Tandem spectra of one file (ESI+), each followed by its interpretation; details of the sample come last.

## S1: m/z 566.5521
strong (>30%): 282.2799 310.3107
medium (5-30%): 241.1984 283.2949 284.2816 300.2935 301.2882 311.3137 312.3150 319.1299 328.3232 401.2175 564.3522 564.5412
Tentatively the lipid Cer 36:1;O2 (C36H71NO3, [M+H]+). This scan alone may not settle the call. RT 10.9 min.
Annotated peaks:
310.3107: C20H40NO+
301.2882: C22H37+
282.2799: C18H36NO+

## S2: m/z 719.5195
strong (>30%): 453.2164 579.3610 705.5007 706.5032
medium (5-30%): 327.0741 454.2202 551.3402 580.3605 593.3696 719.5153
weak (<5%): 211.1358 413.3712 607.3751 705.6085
Best ion formula, uncertain: C39H76O9P+. This scan alone may not settle the call. RT 11.6 min.

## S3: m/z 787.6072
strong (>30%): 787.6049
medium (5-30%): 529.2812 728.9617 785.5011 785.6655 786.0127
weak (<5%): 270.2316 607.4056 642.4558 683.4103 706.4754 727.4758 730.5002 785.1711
Best ion formula, uncertain: C44H85NO8P+. The selected precursor is its M+1 isotope peak. RT 11.9 min.

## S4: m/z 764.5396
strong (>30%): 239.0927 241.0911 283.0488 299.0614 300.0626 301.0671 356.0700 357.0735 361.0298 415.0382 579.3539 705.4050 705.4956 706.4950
Best ion formula, uncertain: C40H79NO10P+. This scan alone may not settle the call. RT 11.2 min.

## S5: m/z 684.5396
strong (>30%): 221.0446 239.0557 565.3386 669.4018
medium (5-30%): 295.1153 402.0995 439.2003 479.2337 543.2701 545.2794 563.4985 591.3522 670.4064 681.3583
Best ion formula, uncertain: C39H74NO8+. RT 11.0 min.
Annotated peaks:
239.0557: C11H11O6+
221.0446: C11H9O5+

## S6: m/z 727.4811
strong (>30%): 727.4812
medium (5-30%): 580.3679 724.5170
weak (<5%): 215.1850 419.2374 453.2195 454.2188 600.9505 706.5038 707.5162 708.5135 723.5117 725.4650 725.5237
Best ion formula, uncertain: C45H69NaO4P+. Another ion of the same compound would help confirm this. RT 11.1 min.

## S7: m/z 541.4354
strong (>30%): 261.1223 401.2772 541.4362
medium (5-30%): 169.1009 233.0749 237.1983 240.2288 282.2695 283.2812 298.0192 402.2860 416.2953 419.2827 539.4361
Best ion formula, uncertain: C30H63NaO4P+. RT 11.1 min.
Annotated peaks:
541.4362: precursor
401.2772: C20H43NaO4P+ (loss of C10H20)
261.1223: C10H23NaO4P+

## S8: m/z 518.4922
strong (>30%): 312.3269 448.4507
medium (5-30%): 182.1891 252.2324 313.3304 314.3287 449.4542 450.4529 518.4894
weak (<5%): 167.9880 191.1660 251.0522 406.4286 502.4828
Best ion formula, uncertain: C34H64NO2+. This scan alone may not settle the call. RT 10.7 min.
Annotated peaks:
518.4894: precursor
448.4507: C30H58NO+ (loss of C4H6O)
312.3269: C20H42NO+
252.2324: C16H30NO+

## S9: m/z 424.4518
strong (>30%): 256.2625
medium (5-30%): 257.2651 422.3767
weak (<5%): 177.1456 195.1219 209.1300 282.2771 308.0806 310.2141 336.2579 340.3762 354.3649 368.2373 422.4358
Ion C28H58NO+, likely [M+H]+ of C28H57NO; structure open. RT 10.7 min.
Candidates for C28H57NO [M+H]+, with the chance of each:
N-dodecylhexadecanamide, CCCCCCCCCCCCCCCC(=O)NCCCCCCCCCCCC, p=21%
not listed, p=79%
Annotated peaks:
256.2625: C16H34NO+ (loss of C12H24)

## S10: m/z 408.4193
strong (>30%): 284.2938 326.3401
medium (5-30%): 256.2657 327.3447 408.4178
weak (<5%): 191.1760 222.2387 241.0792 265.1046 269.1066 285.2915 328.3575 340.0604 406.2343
Best ion formula, uncertain: C27H54NO+. This scan alone may not settle the call. RT 10.5 min.
Annotated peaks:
408.4178: precursor
326.3401: C21H44NO+ (loss of C6H10)
284.2938: C18H38NO+ (loss of C9H16)

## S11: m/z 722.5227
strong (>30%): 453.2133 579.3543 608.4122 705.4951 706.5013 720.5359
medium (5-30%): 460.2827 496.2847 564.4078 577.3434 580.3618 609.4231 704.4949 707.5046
Neutral losses: NH3 to 705.4951. Tentative formulas, best first: C41H72NO9+, score 0.19. RT 11.0 min.

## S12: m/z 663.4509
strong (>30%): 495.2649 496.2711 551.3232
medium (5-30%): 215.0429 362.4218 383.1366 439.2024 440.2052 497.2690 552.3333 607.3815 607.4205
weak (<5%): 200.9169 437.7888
[M+H]+ of C42H63O4P, probably Tris(2,4-di-tert-butylphenyl)phosphate, CC(C)(C)c1ccc(OP(=O)(Oc2ccc(C(C)(C)C)cc2C(C)(C)C)Oc2ccc(C(C)(C)C)cc2C(C)(C)C)c(C(C)(C)C)c1. Class: Organic phosphoric acids and derivatives. RT 11.3 min.
Candidates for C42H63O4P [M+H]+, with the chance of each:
Tris(2,4-di-tert-butylphenyl)phosphate, CC(C)(C)c1ccc(OP(=O)(Oc2ccc(C(C)(C)C)cc2C(C)(C)C)Oc2ccc(C(C)(C)C)cc2C(C)(C)C)c(C(C)(C)C)c1, p=82%
not listed, p=18%
Annotated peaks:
552.3333: C34H49O4P+•
495.2649: C30H40O4P+ (loss of C12H24)
439.2024: C26H32O4P+

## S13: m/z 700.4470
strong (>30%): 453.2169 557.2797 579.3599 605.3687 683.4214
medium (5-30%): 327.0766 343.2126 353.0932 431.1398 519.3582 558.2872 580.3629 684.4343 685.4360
Neutral losses: NH3 to 683.4214. RT 11.1 min.

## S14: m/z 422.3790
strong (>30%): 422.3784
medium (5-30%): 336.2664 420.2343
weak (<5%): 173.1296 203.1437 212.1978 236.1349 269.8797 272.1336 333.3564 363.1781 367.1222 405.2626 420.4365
Best ion formula, uncertain: C30H48N+. This scan alone may not settle the call. RT 10.4 min.

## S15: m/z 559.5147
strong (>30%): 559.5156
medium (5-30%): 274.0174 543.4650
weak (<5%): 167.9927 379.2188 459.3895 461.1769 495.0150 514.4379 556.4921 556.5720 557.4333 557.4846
Best ion formula, uncertain: C34H68N2NaO2+. Another ion of the same compound would help confirm this. RT 11.3 min.

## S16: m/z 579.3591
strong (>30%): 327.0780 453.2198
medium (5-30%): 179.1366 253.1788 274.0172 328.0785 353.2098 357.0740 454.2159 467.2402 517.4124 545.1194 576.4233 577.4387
Best ion formula, uncertain: C36H52O4P+. RT 10.5 min.

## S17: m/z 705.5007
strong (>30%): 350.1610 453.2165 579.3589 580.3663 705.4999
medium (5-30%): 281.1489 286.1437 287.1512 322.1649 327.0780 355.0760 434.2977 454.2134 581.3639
Best ion formula, uncertain: C45H70O4P+. This scan alone may not settle the call. RT 11.3 min.
Candidates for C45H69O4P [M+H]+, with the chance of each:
tris(4-nonylphenyl) phosphate, CCCCCCCCCc1ccc(OP(=O)(Oc2ccc(CCCCCCCCC)cc2)Oc2ccc(CCCCCCCCC)cc2)cc1, p=5%
tris(2-nonylphenyl) phosphate, CCCCCCCCCc1ccccc1OP(=O)(Oc1ccccc1CCCCCCCCC)Oc1ccccc1CCCCCCCCC, p=5%
not listed, p=90%
Annotated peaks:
705.4999: precursor
580.3663: C36H53O4P+•
579.3589: C36H52O4P+ (loss of C9H18)
453.2165: C27H34O4P+
327.0780: C18H16O4P+

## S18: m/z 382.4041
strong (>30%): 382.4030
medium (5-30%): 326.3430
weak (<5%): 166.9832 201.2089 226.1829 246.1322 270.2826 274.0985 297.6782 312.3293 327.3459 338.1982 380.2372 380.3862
Best ion formula, uncertain: C25H52NO+. This scan alone may not settle the call. RT 10.5 min.
Candidates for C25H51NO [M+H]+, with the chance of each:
N,N-dibutylheptadecanamide, CCCCCCCCCCCCCCCCC(=O)N(CCCC)CCCC, p=6%
CCCCCCCCCCCCCCCCCCCCC(=O)NCC(C)C (in silico), p=6%
N,N-bis(2-methylpropyl)heptadecanamide, CCCCCCCCCCCCCCCCC(=O)N(CC(C)C)CC(C)C, p=3%
not listed, p=85%
Annotated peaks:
382.4030: precursor
326.3430: C21H44NO+ (loss of C4H8)

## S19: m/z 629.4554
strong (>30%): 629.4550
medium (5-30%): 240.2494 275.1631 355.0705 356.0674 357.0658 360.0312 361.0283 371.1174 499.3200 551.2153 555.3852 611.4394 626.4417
Best ion formula, uncertain: C40H62NaO4+. Another ion of the same compound would help confirm this. RT 11.3 min.

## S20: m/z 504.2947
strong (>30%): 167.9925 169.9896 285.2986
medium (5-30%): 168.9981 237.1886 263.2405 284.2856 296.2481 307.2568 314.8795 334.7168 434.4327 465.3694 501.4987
Best ion formula, uncertain: C28H42NO7+. Some main peaks are unassigned, so the spectrum may be mixed. RT 10.5 min.

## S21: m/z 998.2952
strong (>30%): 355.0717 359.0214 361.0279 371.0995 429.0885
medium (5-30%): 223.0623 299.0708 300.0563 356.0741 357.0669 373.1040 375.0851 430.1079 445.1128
Reads as siloxane background ion. This scan alone may not settle the call. RT 11.5 min.

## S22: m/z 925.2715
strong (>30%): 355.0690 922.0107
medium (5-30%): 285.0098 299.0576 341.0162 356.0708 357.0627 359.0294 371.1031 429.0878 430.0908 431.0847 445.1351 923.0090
Reads as siloxane background ion. RT 11.0 min.

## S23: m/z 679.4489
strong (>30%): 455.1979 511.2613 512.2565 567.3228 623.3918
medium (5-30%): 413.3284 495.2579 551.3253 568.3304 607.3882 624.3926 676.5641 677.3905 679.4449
Best ion formula, uncertain: C42H64O5P+. Class: Organic phosphoric acids and derivatives. RT 10.7 min.
Annotated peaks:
679.4449: precursor
624.3926: C38H57O5P+•
607.3882: C38H56O4P+ (loss of C4H8O)
568.3304: C34H49O5P+•
567.3228: C34H48O5P+ (loss of C8H16)
551.3253: C34H48O4P+ (loss of C8H16O)
511.2613: C30H40O5P+ (loss of C12H24)
455.1979: C26H32O5P+

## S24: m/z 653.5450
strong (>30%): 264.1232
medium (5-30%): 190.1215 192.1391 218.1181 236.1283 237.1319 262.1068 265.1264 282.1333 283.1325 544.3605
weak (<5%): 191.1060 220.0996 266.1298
Best ion formula, uncertain: C38H73N2O6+. Another ion of the same compound would help confirm this. RT 10.5 min.
Annotated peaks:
283.1325: C18H19O3+
282.1333: C14H20NO5+
264.1232: C14H18NO4+
262.1068: C14H16NO4+
237.1319: C10H21O6+
236.1283: C13H18NO3+
218.1181: C13H16NO2+
192.1391: C12H18NO+

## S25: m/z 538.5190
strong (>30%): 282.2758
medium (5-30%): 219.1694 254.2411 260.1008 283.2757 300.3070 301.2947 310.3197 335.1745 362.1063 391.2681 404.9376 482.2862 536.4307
Best ion formula, uncertain: C34H68NO3+. Some main peaks are unassigned, so the spectrum may be mixed. RT 12.0 min.

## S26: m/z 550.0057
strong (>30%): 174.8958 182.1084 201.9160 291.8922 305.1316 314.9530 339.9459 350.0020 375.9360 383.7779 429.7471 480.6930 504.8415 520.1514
Reads as inorganic or metal-containing ion. RT 12.4 min.

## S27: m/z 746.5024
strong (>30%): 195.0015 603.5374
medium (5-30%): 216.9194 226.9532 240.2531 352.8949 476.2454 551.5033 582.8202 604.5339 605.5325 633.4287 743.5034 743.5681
Best ion formula, uncertain: C38H75NaO10P+. The selected precursor is its M+1 isotope peak. RT 12.1 min.

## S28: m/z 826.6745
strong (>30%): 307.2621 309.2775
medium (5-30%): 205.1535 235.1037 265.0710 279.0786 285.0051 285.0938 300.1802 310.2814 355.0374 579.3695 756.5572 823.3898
Best ion formula, uncertain: C48H92NO9+. Another ion of the same compound would help confirm this. RT 11.9 min.
Annotated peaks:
309.2775: C20H37O2+
307.2621: C20H35O2+
300.1802: C15H26NO5+
265.0710: C13H13O6+

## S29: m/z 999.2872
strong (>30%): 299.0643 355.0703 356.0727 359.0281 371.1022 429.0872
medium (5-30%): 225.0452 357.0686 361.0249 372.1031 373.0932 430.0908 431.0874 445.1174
Reads as siloxane background ion. RT 11.5 min.

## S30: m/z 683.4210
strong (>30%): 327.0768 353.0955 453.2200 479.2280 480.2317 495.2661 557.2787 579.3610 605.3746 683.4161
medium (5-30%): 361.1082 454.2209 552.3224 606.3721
Neutral losses: C6H6 to 605.3746. RT 11.2 min.

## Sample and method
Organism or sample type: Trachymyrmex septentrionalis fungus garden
MS platform: maXis
Method: C18 reversed phase, ESI, maXis Q-TOF
Extract: dichloromethane/methanol
Material: fungus garden
Dataset: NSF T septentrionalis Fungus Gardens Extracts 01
